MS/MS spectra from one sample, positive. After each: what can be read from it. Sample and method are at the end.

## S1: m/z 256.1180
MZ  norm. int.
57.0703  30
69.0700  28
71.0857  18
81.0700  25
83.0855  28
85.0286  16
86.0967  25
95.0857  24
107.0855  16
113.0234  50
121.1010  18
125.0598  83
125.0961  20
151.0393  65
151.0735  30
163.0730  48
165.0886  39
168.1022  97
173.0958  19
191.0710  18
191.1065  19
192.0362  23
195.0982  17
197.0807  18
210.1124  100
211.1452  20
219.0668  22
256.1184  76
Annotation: Best ion formula, uncertain: C12H18NO5+. Confidence 0.81. RT 2.3 min.
Annotated peaks: m/z 256.1184 C12H18NO5+ precursor; m/z 210.1124 C11H16NO3+; m/z 197.0807 C10H13O4+; m/z 191.0710 C11H11O3+; m/z 168.1022 C9H14NO2+; m/z 151.0393 C8H7O3+; m/z 125.0961 C8H13O+; m/z 125.0598 C7H9O2+; m/z 121.1010 C9H13+; m/z 113.0234 C5H5O3+; m/z 107.0855 C8H11+; m/z 95.0857 C7H11+; m/z 86.0967 C5H12N+; m/z 85.0286 C4H5O2+; m/z 83.0855 C6H11+; m/z 81.0700 C6H9+; m/z 71.0857 C5H11+; m/z 69.0700 C5H9+; m/z 57.0703 C4H9+

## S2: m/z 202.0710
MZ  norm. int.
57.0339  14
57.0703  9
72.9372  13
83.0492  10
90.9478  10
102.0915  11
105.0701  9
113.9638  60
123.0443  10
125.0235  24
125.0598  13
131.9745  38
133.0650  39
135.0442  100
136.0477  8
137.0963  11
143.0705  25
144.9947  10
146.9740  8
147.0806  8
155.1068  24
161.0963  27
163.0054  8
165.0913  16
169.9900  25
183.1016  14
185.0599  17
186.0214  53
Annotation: Best ion formula, uncertain: C8H12NO5+. Much of the strong signal is not assigned to this ion. RT 2.3 min.

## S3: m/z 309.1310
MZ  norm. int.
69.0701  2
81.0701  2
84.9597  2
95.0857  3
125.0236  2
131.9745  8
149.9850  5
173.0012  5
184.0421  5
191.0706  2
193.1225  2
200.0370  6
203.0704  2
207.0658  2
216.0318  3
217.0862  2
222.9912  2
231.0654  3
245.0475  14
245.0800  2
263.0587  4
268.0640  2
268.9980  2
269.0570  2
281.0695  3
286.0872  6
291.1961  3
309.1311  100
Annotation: Composition C14H22NaO6+; not identified further. This scan alone may not settle the call. RT 2.3 min.

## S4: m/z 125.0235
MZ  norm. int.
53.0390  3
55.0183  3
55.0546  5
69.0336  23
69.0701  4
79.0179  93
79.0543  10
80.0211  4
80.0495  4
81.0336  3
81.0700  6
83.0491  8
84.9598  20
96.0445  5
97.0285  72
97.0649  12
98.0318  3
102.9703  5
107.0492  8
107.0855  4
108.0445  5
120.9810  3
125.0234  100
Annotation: Ion C6H5O3+, likely [M+H]+ of C6H4O3; structure open. Confidence 0.76. RT 2.3 min.
Structure candidates for C6H4O3 [M+H]+, most likely first: 2,5-Furandicarboxaldehyde, O=Cc1ccc(C=O)o1, p=5%; 6-oxopyran-3-carbaldehyde, O=Cc1ccc(=O)oc1, p=4%; 2-(5-oxofuran-2-ylidene)acetaldehyde, O=CC=C1C=CC(=O)O1, p=4%; 7,8-dioxabicyclo[4.2.0]octa-1,3,5-trien-2-ol, Oc1cccc2ooc12, p=3%; other, p=84%
Annotated peaks: m/z 125.0234 C6H5O3+ precursor; m/z 97.0285 C5H5O2+; m/z 79.0179 C5H3O+; m/z 69.0336 C4H5O+

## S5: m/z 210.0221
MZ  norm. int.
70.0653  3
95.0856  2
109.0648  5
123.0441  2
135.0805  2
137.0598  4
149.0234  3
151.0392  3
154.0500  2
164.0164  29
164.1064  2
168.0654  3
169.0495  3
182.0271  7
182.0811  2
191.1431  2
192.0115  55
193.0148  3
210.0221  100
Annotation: Ion C9H8NO3S+, likely [M+H]+ of C9H7NO3S; structure open. Confidence 0.79. RT 2.3 min.
Annotated peaks: m/z 210.0221 C9H8NO3S+ precursor; m/z 192.0115 C9H6NO2S+; m/z 182.0271 C8H8NO2S+; m/z 164.0164 C8H6NOS+; m/z 151.0392 C8H7O3+; m/z 149.0234 C8H5O3+

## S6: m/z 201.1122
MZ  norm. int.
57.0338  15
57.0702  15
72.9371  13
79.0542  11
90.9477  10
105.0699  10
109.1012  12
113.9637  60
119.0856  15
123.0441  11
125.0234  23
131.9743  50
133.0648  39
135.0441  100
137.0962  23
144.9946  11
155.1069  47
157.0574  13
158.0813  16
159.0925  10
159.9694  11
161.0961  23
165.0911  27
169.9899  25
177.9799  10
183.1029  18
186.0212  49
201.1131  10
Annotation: Composition C10H17O4+; not identified further. RT 2.3 min.

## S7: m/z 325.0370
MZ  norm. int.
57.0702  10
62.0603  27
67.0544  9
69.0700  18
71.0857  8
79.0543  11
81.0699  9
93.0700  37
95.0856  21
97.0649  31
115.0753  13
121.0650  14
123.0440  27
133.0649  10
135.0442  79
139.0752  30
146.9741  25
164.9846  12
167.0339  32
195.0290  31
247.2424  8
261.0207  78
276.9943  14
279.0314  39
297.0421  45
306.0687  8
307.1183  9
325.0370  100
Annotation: Best ion formula, uncertain: C11H11F2O9+. Confidence 0.61. RT 2.3 min.
Annotated peaks: m/z 325.0370 C11H11F2O9+ precursor; m/z 297.0421 C10H11F2O8+; m/z 279.0314 C10H9F2O7+; m/z 261.0207 C10H7F2O6+; m/z 195.0290 C9H7O5+; m/z 167.0339 C8H7O4+; m/z 164.9846 CH3F2O7+; m/z 146.9741 CHF2O6+; m/z 139.0752 C8H11O2+; m/z 135.0442 C8H7O2+; m/z 133.0649 C9H9O+; m/z 123.0440 C7H7O2+; m/z 121.0650 C8H9O+; m/z 97.0649 C6H9O+; m/z 95.0856 C7H11+; m/z 93.0700 C7H9+; m/z 81.0699 C6H9+; m/z 79.0543 C6H7+; m/z 69.0700 C5H9+; m/z 67.0544 C5H7+; m/z 57.0702 C4H9+

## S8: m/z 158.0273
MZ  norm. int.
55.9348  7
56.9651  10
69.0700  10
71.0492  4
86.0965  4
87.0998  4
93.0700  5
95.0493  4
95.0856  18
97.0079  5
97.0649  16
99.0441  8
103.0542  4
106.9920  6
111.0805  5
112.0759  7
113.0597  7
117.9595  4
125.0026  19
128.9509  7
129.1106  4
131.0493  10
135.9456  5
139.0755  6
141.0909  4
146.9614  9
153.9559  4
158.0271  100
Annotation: Best ion formula, uncertain: C6H8NO2S+. The call may need more than this one scan. RT 2.3 min.

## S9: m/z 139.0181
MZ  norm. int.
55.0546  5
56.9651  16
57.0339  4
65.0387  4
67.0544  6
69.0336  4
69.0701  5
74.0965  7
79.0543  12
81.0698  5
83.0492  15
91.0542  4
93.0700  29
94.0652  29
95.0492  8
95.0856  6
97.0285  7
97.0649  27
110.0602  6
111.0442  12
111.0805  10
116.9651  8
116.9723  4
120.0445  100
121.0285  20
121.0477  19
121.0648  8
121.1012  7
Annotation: No confident formula. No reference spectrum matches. RT 2.4 min.

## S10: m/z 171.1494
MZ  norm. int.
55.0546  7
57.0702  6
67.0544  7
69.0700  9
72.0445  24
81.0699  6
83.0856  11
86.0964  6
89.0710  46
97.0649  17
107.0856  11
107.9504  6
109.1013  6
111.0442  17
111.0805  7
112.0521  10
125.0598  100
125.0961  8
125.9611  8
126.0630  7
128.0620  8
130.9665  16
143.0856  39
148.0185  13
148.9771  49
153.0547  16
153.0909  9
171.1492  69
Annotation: Composition C9H19N2O+; not identified further. This scan alone may not settle the call. RT 2.4 min.

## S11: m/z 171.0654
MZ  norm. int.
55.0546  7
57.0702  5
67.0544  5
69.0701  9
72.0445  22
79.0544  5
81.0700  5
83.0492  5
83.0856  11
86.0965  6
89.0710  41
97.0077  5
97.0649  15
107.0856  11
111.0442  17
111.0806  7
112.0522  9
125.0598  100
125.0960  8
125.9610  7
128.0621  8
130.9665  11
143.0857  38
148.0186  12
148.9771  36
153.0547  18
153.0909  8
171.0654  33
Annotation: Ion C8H11O4+, likely [M+H]+ of C8H10O4; structure open. RT 2.4 min.

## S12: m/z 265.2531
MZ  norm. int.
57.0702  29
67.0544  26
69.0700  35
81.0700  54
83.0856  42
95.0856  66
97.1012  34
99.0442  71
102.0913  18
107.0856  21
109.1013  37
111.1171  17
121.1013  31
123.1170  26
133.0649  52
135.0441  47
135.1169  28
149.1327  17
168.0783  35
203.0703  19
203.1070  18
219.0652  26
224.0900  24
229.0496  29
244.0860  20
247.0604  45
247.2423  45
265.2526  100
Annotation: Neutral losses: H2O to 247.2423. Small ions: 149.1327 C11H17+, 135.1169 C10H15+, 123.1170 C9H15+, 121.1013 C9H13+, 111.1171 C8H15+, 109.1013 C8H13+, 107.0856 C8H11+, 97.1012 C7H13+, 95.0856 C7H11+, 83.0856 C6H11+, 81.0700 C6H9+, 69.0700 C5H9+, 67.0544 C5H7+, 57.0702 C4H9+. No confident formula. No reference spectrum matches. RT 2.4 min.

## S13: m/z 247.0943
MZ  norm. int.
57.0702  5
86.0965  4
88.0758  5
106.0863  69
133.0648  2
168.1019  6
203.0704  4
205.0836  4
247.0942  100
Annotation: Best ion formula, uncertain: C12H16NaO4+. RT 2.4 min.

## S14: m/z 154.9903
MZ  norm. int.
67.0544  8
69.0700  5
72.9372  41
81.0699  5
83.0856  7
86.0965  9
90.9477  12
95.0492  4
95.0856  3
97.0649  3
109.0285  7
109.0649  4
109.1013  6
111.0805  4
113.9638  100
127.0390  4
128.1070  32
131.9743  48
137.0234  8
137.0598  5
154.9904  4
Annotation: Likely iron adduct ion: FeC4H7N2O+. Confidence 0.93. RT 2.4 min.

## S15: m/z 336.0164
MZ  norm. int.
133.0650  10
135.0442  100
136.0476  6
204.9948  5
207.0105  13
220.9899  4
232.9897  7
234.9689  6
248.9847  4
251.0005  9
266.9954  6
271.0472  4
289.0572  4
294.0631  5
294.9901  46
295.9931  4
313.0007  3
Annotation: Likely calcium adduct ion: CaC10H15NO7Cl+. Confidence 0.52. RT 2.4 min.

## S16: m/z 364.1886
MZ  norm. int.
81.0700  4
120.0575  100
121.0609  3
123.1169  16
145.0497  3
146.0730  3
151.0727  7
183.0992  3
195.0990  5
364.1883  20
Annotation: Ion C17H31ClNO5+, likely [M+H]+ of C17H30ClNO5; structure open. Confidence 0.79. RT 2.4 min.
Structure candidates for C17H30ClNO5 [M+H]+, most likely first: CC1(C)CC(OC(=O)CCC(=O)OCCO)CC(C)(C)N1CCCl (in silico), p=18%; other, p=82%
Annotated peaks: m/z 364.1883 C17H31ClNO5+ precursor; m/z 123.1169 C9H15+; m/z 120.0575 C5H11ClN+; m/z 81.0700 C6H9+

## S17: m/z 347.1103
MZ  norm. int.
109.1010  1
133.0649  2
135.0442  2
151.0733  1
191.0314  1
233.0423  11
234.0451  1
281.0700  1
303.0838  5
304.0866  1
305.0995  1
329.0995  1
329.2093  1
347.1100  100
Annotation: Best ion formula, uncertain: C16H20NaO7+. Confidence 0.81. RT 2.4 min.
Structure candidates for C16H20O7 [M+Na]+, most likely first: Exserolide I, COc1cc2c(c(O)c1OC)C(=O)OC1CC(CCCO)OC21, p=14%; 12-Hydroxymonocerin, COc1cc2c(c(O)c1OC)C(=O)OC1CC(CC(C)O)OC21, p=8%; Exserolide E, CCC(O)C1CC2OC(=O)c3c(cc(OC)c(OC)c3O)C2O1, p=5%; other, p=73%
Annotated peaks: m/z 347.1100 C16H20NaO7+ precursor; m/z 329.0995 C16H18NaO6+; m/z 305.0995 C14H18NaO6+; m/z 303.0838 C14H16NaO6+; m/z 233.0423 C10H10NaO5+; m/z 191.0314 C8H8NaO4+; m/z 151.0733 C7H12NaO2+; m/z 135.0442 C8H7O2+; m/z 133.0649 C9H9O+; m/z 109.1010 C8H13+

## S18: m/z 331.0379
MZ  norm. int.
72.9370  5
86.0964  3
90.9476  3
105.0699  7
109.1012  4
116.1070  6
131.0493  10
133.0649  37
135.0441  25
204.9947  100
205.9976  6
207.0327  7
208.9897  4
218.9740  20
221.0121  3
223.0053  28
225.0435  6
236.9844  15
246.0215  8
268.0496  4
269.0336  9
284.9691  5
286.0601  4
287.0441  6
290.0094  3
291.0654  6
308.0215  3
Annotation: Reads as metal adduct ion. Confidence 0.54. RT 2.4 min.

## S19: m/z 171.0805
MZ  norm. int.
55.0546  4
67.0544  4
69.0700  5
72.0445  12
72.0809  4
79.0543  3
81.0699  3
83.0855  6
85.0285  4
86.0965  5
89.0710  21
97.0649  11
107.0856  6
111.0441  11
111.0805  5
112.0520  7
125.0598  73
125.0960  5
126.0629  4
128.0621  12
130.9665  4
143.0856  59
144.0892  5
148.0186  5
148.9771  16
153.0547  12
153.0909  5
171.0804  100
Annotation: Ion C12H11O+, likely [M+H]+ of C12H10O; structure open. RT 2.4 min.

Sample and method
Source: Alternaria
Mass spectrometer: Q Exactive
Method: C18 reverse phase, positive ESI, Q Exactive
Extract: ethyl acetate
Material: fungal culture extract
Time: 3 weeks
Dataset: Chemical and Genetic Fungal Diversity
Repository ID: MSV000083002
